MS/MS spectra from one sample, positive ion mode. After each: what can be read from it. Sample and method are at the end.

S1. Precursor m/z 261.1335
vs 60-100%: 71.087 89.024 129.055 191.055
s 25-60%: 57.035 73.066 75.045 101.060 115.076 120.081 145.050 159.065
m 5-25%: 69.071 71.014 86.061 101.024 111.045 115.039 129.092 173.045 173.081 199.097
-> Neutral losses: C5H8O4 to 129.092, C6H10O4 to 115.076. Fragments with one fitting formula: 89.024 C3H5O3+, 73.066 C4H9O+, 71.087 C5H11+. No confident formula. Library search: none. It comes off at 5.0 min.

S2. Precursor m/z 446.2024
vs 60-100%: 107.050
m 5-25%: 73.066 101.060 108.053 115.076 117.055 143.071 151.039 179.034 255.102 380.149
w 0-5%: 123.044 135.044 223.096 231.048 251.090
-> Fragments with one fitting formula: 117.055 C5H9O3+, 101.060 C5H9O2+, 73.066 C4H9O+. No confident formula. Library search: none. It comes off at 5.0 min.

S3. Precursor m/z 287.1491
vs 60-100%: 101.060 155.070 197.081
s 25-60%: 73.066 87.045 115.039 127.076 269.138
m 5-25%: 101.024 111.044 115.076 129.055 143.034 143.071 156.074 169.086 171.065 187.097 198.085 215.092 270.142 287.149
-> Ion formula probably C14H23O6+. The call may need more than this one scan. Estimated probability 0.64. It comes off at 5.0 min.

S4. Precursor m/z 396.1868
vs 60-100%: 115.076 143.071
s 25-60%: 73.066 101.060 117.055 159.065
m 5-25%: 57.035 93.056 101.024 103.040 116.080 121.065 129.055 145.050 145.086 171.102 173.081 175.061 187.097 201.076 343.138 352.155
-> Ion formula probably C16H30NO10+. Estimated probability 0.66. It comes off at 5.1 min.

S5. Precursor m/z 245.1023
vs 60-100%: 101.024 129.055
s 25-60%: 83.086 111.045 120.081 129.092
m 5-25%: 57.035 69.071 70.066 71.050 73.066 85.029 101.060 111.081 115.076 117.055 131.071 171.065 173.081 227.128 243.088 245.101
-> Fragments with one fitting formula: 120.081 C8H10N+, 101.024 C4H5O3+, 83.086 C6H11+. Possible markers: 120.081 (phenylalanine immonium). No confident formula. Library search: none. It comes off at 5.0 min.

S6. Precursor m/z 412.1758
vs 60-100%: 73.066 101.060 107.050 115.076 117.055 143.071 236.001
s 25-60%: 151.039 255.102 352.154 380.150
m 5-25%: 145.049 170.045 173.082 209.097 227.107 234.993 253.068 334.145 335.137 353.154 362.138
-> Neutral losses: CH4O to 380.150, C8H13NO5 to 209.097. Ion formula probably C23H26NO6+. Another ion of the same compound would help confirm this. Estimated probability 0.69. It comes off at 5.0 min.

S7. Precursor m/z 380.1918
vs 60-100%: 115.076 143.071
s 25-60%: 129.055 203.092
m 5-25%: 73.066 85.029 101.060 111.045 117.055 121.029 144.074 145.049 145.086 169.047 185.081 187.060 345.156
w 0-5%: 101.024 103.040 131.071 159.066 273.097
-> Likely formula C16H26O9 ([M+NH4]+, ion C16H30NO9+). Estimated probability 0.88. It comes off at 5.0 min.

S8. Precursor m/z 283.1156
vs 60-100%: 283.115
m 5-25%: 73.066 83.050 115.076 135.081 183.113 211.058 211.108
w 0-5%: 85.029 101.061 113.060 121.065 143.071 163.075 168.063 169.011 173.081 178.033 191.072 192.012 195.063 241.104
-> Ion formula probably C12H20NaO6+. The call may need more than this one scan. Estimated probability 0.55. It comes off at 5.0 min.

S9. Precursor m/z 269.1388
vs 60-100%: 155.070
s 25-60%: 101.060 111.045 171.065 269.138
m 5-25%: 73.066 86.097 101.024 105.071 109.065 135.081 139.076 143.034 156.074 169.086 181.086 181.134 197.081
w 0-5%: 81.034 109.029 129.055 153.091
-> Fragments with one fitting formula: 101.024 C4H5O3+, 73.066 C4H9O+. Ranked ion formulas (unconfirmed): C14H21O5+ (score 0.71, explains 90%). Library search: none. It comes off at 5.0 min.

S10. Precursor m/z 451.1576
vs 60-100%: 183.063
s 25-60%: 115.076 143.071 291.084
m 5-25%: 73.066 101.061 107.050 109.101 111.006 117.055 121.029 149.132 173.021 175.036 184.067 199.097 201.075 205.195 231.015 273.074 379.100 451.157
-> Fragments with one fitting formula: 117.055 C5H9O3+, 101.061 C5H9O2+, 73.066 C4H9O+. Ranked ion formulas (unconfirmed): C20H28NaO10+ (score 0.15, explains 93%). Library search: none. It comes off at 5.1 min.

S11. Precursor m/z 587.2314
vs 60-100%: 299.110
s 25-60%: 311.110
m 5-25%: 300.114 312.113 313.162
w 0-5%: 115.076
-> Ranked ion formulas (unconfirmed): C25H40NaO14+ (score 0.13, explains 100%). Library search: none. It comes off at 5.1 min.

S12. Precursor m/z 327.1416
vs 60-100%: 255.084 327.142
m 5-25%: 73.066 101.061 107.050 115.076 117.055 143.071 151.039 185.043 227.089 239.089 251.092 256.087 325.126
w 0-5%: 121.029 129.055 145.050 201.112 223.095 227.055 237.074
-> Likely formula C14H24O7 ([M+Na]+, ion C14H24NaO7+). Another ion of the same compound would help confirm this. Estimated probability 0.83. It comes off at 5.0 min.

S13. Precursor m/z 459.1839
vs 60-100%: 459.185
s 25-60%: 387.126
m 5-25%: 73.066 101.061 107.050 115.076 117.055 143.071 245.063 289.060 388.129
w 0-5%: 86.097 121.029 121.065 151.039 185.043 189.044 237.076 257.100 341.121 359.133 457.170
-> Fragments with one fitting formula: 107.050 C7H7O+, 101.061 C5H9O2+, 73.066 C4H9O+. No confident formula. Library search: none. It comes off at 5.1 min.

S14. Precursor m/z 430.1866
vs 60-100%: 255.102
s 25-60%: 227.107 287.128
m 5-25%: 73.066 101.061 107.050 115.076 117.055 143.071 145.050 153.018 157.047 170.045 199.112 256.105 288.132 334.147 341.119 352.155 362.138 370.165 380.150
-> Neutral losses: C8H13NO5 to 227.107. Likely formula C23H27NO7 ([M+H]+, ion C23H28NO7+). Estimated probability 0.81. It comes off at 5.1 min.

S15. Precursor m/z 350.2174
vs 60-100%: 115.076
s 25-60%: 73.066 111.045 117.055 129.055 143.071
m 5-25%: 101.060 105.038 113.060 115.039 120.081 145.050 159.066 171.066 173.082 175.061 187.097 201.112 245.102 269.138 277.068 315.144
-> Ion formula probably C16H32NO7+. The call may need more than this one scan. Estimated probability 0.61. It comes off at 5.0 min.

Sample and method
Organism: Fusarium fujikuroi
Mass spectrometer: Q Exactive
Run details: treatment: conditioned medium of R. solanacearum ΔrmyA mutant (no ralsolamycin); medium: high-nitrogen ICI medium (60 mM NH4NO3); material: culture extract
Study: Fusarium
Tags: Co-Culture 10% ICI 100% ICI
